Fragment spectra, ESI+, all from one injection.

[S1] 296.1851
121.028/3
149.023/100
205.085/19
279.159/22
Precursor loses NH3 to 279.159. Assigned ions: 279.159 C16H23O4+, 149.023 C8H5O3+. [M+NH4]+ of C16H22O4; a weak lead is Dibutyl phthalate, CCCCOC(=O)c1ccccc1C(=O)OCCCC or something close to it. Class: Benzene and substituted derivatives. tR 3.2 min.
Structure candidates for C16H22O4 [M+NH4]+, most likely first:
- Dibutyl phthalate, CCCCOC(=O)c1ccccc1C(=O)OCCCC, p=0.53
- Diisobutyl phthalate, CC(C)COC(=O)c1ccccc1C(=O)OCC(C)C, p=0.03
- not listed, p=0.44

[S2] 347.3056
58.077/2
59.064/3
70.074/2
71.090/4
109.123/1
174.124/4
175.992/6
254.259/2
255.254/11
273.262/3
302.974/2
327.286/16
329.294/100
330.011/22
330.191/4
Precursor loses H2O to 329.294. Best ion formula, uncertain: C22H39N2O+. A better scan would help confirm this. tR 3.2 min.

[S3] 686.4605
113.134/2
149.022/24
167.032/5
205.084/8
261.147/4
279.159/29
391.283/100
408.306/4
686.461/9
Best ion formula, uncertain: C40H64NO8+. This ion alone may not settle the call. tR 3.2 min.

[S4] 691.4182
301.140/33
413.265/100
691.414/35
Best ion formula, uncertain: C40H60NaO8+. A better scan would help confirm this. tR 3.2 min.

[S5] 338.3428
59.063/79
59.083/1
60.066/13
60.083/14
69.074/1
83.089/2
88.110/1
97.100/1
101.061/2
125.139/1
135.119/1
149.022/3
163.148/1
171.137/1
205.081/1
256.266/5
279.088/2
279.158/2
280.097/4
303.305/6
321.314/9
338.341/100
Precursor loses NH3 to 321.314. Composition C22H44NO+; not identified further. A better scan would help confirm this. tR 3.4 min.

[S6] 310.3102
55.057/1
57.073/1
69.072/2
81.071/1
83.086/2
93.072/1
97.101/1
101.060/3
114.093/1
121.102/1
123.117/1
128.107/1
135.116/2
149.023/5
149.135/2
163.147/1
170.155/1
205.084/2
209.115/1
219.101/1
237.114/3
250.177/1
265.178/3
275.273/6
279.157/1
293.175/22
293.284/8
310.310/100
Precursor loses NH3 to 293.284, H2O + NH3 to 275.273. Best ion formula, uncertain: C20H40NO+. tR 3.6 min.

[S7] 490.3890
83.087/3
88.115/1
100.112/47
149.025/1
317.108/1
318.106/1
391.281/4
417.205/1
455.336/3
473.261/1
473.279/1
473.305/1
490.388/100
Peaks explained: 391.281 C24H39O4+, 100.112 C6H14N+, 83.087 C6H11+. Likely formula C30H51NO4 ([M+H]+, ion C30H52NO4+). tR 3.7 min.

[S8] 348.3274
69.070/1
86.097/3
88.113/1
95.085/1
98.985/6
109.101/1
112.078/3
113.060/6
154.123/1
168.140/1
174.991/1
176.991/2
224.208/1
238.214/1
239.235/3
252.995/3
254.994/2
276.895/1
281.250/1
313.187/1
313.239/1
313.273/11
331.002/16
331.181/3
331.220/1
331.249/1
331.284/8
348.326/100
Best ion formula, uncertain: C23H42NO+. A better scan would help confirm this. tR 3.8 min.

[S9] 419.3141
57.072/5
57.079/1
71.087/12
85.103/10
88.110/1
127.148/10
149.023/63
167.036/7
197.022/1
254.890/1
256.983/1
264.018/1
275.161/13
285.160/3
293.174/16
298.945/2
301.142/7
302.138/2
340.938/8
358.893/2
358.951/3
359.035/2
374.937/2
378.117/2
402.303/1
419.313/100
[M+H]+ of C26H42O4; a weak lead is Diisononyl phthalate, CC(C)CCCCCCOC(=O)c1ccccc1C(=O)OCCCCCCC(C)C or something close to it. Class: Benzene and substituted derivatives. A better scan would help confirm this. tR 3.9 min.
Structure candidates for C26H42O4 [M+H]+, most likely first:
- Diisononyl phthalate, CC(C)CCCCCCOC(=O)c1ccccc1C(=O)OCCCCCCC(C)C, p=0.36
- Bis(3,5,5-trimethylhexyl) phthalate, CC(CCOC(=O)c1ccccc1C(=O)OCCC(C)CC(C)(C)C)CC(C)(C)C, p=0.08
- Dinonyl phthalate, CCCCCCCCCOC(=O)c1ccccc1C(=O)OCCCCCCCCC, p=0.04
- not listed, p=0.52

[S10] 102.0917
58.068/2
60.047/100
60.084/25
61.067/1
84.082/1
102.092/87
Best ion formula, uncertain: C5H12NO+. tR 4.1 min.

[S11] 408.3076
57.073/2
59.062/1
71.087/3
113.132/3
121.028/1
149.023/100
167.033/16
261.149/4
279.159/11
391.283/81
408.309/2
Precursor loses NH3 to 391.283. Best ion formula, uncertain: C24H42NO4+. A better scan would help confirm this. tR 4.3 min.
Structure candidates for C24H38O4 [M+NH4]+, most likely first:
- Bis(2-ethylhexyl) terephthalate, CCCCC(CC)COC(=O)c1ccc(C(=O)OCC(CC)CCCC)cc1, p=0.29
- bis(2-ethylhexyl) benzene-1,3-dicarboxylate, CCCCC(CC)COC(=O)c1cccc(C(=O)OCC(CC)CCCC)c1, p=0.07
- dioctyl benzene-1,4-dicarboxylate, CCCCCCCCOC(=O)c1ccc(C(=O)OCCCCCCCC)cc1, p=0.04
- bis(6-methylheptyl) benzene-1,3-dicarboxylate, CC(C)CCCCCOC(=O)c1cccc(C(=O)OCCCCCC(C)C)c1, p=0.03
- dioctyl benzene-1,3-dicarboxylate, CCCCCCCCOC(=O)c1cccc(C(=O)OCCCCCCCC)c1, p=0.03
- not listed, p=0.54

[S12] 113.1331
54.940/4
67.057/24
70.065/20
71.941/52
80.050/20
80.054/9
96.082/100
No formula scored well. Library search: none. tR 4.4 min.

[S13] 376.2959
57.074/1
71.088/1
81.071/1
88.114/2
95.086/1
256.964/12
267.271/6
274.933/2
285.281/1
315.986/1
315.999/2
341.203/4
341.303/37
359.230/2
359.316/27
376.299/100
Best ion formula, uncertain: C22H43KNO+. This ion alone may not settle the call. tR 4.5 min.

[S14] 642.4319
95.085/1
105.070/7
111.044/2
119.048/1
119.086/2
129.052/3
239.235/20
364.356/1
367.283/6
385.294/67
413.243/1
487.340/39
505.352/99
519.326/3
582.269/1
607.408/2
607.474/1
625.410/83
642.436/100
Low-mass fragments fit 105.070 C8H9+. Formula candidates: C38H60NO7+ 0.09. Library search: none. tR 4.6 min.

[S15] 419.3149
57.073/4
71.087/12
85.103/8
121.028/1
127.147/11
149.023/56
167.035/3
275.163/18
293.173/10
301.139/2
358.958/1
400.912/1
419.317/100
Fragment formulas: 293.173 C17H25O4+, 275.163 C17H23O3+, 149.023 C8H5O3+, 127.147 C9H19+, 85.103 C6H13+, 71.087 C5H11+. [M+H]+ of C26H42O4; probably Diisononyl phthalate, CC(C)CCCCCCOC(=O)c1ccccc1C(=O)OCCCCCCC(C)C or a near isomer. Class: Benzene and substituted derivatives. tR 4.8 min.
Structure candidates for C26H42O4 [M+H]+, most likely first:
- Diisononyl phthalate, CC(C)CCCCCCOC(=O)c1ccccc1C(=O)OCCCCCCC(C)C, p=0.76
- Bis(3,5,5-trimethylhexyl) phthalate, CC(CCOC(=O)c1ccccc1C(=O)OCCC(C)CC(C)(C)C)CC(C)(C)C, p=0.08
- not listed, p=0.16

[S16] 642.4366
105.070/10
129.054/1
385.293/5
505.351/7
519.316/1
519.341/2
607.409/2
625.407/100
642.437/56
Precursor loses NH3 to 625.407. Fragment formulas: 625.407 C38H57O7+, 505.351 C30H49O6+, 385.293 C22H41O5+, 105.070 C8H9+. Best ion formula, uncertain: C38H60NO7+. tR 5.0 min.
Structure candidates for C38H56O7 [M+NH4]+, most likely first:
- CCCCCCCCCCCCCCCC(=O)OCC(O)C1OC(c2ccc(C)cc2)OC2COC(c3ccc(C)cc3)OC21 (in silico), p=0.10
- not listed, p=0.90

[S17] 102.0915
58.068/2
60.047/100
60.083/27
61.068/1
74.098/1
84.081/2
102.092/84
Best ion formula, uncertain: C5H12NO+. tR 5.3 min.

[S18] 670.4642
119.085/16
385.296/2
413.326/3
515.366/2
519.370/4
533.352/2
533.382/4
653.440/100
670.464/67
Precursor loses NH3 to 653.440. Likely formula C40H60O7 ([M+NH4]+, ion C40H64NO7+). tR 5.4 min.
Structure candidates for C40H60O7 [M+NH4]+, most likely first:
- CCCCCCCCCCCCCCCCCC(=O)OCC(O)C1OC(c2ccc(C)cc2)OC2COC(c3ccc(C)cc3)OC21, p=0.30
- CCCCCCCCCCCCCCCCCC(=O)OCC(O)C1OC(c2ccc(C)c(C)c2)OC2COC(c3ccccc3)OC21 (in silico), p=0.03
- CCCCCCCCCCCCCCCC(=O)OCC(O)C1OC(c2ccc(CC)cc2)OC2COC(c3ccc(CC)cc3)OC21 (in silico), p=0.03
- not listed, p=0.64

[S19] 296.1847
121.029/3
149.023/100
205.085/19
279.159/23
Precursor loses NH3 to 279.159. [M+NH4]+ of C16H22O4; a weak lead is Dibutyl phthalate, CCCCOC(=O)c1ccccc1C(=O)OCCCC or something close to it. Class: Benzene and substituted derivatives. tR 5.7 min.
Structure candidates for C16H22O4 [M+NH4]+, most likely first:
- Dibutyl phthalate, CCCCOC(=O)c1ccccc1C(=O)OCCCC, p=0.53
- Diisobutyl phthalate, CC(C)COC(=O)c1ccccc1C(=O)OCC(C)C, p=0.03
- not listed, p=0.44

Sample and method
Organism or sample type: Mus musculus
Strain: C57BL/6
Material: lipid standards
Run type: standard
Title: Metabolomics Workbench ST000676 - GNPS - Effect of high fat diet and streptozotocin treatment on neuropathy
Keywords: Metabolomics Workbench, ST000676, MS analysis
